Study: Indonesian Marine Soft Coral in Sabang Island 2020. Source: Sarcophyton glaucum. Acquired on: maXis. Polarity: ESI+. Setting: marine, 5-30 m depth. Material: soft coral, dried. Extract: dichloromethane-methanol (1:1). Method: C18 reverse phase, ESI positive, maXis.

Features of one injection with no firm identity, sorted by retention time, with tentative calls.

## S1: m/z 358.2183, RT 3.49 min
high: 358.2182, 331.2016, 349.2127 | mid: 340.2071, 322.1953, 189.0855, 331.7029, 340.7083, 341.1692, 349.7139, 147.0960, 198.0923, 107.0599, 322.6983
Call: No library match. Formula: undetermined. Losses from the precursor: H2O to 340.2071, 2 H2O to 322.1953. Small ions: 107.0599 C6H7N2+.

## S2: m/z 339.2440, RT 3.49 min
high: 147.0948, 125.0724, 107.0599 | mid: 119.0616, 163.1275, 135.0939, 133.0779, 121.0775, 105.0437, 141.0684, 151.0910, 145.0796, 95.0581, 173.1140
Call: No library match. Formula: undetermined. Small ions: 107.0599 C6H7N2+.

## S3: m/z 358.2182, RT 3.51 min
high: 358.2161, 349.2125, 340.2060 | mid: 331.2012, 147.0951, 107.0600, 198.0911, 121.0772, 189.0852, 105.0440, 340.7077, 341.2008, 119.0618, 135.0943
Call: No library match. Formula: undetermined. Losses from the precursor: H2O to 340.2060. Small ions: 107.0600 C6H7N2+.

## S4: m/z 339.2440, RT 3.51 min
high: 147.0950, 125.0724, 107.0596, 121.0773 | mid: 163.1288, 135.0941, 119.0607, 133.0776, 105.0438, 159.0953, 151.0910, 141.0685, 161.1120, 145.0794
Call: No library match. Formula: undetermined. Small ions: 119.0607 C7H7N2+.

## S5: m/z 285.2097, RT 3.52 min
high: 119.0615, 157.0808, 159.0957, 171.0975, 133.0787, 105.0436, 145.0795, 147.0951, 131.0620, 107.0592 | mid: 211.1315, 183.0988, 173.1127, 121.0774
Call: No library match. Formula: undetermined.

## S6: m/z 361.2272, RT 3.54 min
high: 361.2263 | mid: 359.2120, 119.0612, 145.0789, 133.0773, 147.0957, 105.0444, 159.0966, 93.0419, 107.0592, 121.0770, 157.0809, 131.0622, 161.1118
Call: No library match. Formula: undetermined. Small ions: 105.0444 C6H5N2+.

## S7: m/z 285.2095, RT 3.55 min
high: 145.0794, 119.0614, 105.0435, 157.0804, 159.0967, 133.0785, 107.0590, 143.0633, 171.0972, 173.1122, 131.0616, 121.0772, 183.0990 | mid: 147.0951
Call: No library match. Formula: undetermined.

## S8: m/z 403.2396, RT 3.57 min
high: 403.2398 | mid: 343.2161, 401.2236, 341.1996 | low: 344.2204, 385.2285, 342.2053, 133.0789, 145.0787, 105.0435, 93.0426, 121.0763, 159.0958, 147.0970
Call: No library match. Formula: undetermined. Losses from the precursor: H2O to 385.2285.

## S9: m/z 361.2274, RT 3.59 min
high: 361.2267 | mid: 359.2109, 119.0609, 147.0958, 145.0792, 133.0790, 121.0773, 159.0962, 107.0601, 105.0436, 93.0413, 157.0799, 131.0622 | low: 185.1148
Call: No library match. Formula: undetermined. Small ions: 119.0609 C7H7N2+, 107.0601 C6H7N2+.

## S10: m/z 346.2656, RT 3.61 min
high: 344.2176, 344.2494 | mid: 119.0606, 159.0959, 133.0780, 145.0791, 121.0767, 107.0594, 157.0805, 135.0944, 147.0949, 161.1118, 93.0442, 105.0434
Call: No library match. Formula: undetermined. Small ions: 119.0606 C7H7N2+, 93.0442 C5H5N2+.

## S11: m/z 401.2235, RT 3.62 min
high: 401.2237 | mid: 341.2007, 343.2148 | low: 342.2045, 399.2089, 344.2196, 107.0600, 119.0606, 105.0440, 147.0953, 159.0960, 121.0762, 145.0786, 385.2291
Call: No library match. Formula: undetermined. Losses from the precursor: C2H4O2 to 341.2007. Small ions: 119.0606 C7H7N2+, 107.0600 C6H7N2+.

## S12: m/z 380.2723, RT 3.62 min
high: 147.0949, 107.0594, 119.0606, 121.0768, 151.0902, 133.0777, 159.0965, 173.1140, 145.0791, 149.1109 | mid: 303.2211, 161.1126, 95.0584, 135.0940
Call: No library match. Formula: undetermined. Small ions: 119.0606 C7H7N2+.

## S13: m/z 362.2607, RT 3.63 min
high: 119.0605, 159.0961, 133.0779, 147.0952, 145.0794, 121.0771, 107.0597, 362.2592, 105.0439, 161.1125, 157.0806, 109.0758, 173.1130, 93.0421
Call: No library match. Formula: undetermined. Small ions: 119.0605 C7H7N2+, 109.0758 C6H9N2+.

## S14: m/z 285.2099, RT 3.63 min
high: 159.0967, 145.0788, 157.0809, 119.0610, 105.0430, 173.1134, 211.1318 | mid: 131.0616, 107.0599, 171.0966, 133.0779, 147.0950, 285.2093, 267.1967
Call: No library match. Formula: undetermined.

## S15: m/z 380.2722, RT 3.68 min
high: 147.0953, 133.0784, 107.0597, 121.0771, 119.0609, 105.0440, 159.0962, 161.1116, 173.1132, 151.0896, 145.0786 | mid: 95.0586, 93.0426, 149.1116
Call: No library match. Formula: undetermined. Small ions: 119.0609 C7H7N2+.

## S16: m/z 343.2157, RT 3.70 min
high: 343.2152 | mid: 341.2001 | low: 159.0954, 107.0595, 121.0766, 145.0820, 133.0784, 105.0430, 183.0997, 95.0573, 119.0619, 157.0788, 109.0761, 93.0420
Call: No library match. Formula: undetermined. Small ions: 109.0761 C6H9N2+.

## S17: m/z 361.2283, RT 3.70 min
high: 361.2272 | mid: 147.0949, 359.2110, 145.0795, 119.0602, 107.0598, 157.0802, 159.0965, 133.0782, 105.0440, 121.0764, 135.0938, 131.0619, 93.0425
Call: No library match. Formula: undetermined. Small ions: 119.0602 C7H7N2+, 107.0598 C6H7N2+.

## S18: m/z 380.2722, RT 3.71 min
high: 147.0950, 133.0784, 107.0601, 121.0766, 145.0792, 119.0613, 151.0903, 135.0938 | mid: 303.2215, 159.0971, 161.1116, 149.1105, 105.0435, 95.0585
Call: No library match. Formula: undetermined. Small ions: 107.0601 C6H7N2+.

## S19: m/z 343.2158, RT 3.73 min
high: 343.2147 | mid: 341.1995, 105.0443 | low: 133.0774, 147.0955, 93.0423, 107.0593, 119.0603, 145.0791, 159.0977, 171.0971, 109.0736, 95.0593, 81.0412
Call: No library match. Formula: undetermined. Small ions: 119.0603 C7H7N2+, 105.0443 C6H5N2+.

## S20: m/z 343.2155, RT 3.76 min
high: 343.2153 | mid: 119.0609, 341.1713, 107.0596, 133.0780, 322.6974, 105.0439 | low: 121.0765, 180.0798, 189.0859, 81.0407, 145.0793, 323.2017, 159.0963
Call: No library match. Formula: undetermined. Small ions: 119.0609 C7H7N2+.

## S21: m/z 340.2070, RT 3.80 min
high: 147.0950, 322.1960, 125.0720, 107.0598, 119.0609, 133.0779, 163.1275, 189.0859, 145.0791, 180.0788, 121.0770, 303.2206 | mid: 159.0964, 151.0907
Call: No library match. Formula: undetermined. Losses from the precursor: H2O to 322.1960. Small ions: 119.0609 C7H7N2+.

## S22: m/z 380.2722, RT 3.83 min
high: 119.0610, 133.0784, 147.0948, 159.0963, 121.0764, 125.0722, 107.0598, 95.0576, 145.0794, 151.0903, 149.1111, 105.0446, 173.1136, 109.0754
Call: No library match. Formula: undetermined. Small ions: 107.0598 C6H7N2+, 105.0446 C6H5N2+.

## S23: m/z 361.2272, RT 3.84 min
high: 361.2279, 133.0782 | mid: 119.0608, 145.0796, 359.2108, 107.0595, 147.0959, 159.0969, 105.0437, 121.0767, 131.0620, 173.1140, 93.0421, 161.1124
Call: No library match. Formula: undetermined. Small ions: 119.0608 C7H7N2+.

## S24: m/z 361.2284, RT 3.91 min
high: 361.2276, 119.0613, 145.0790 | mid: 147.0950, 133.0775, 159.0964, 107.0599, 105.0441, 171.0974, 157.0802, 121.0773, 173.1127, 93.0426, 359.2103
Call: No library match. Formula: undetermined. Small ions: 107.0599 C6H7N2+.

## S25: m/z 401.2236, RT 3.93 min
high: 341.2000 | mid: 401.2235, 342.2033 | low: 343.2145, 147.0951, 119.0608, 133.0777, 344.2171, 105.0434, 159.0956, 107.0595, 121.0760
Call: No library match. Tentative formulas, best first: C26H29N2O2+ (score 0.28, explains 46%).

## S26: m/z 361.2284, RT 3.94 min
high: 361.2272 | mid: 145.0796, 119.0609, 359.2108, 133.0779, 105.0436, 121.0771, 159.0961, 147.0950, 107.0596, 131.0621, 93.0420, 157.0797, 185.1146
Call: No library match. Formula: undetermined. Small ions: 119.0609 C7H7N2+.

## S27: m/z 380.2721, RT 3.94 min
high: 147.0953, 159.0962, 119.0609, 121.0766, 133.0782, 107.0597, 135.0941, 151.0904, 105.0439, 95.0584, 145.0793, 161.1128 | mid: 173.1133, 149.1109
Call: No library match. Formula: undetermined. Small ions: 119.0609 C7H7N2+.

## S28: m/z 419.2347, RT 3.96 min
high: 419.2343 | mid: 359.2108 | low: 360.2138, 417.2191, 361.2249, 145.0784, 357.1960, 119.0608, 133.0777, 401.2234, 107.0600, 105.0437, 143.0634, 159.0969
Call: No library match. Formula: undetermined. Small ions: 119.0608 C7H7N2+, 107.0600 C6H7N2+.

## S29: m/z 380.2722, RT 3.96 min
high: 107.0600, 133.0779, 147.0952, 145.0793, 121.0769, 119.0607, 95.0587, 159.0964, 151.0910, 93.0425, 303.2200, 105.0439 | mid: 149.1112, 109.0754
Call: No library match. Formula: undetermined. Small ions: 119.0607 C7H7N2+, 107.0600 C6H7N2+.
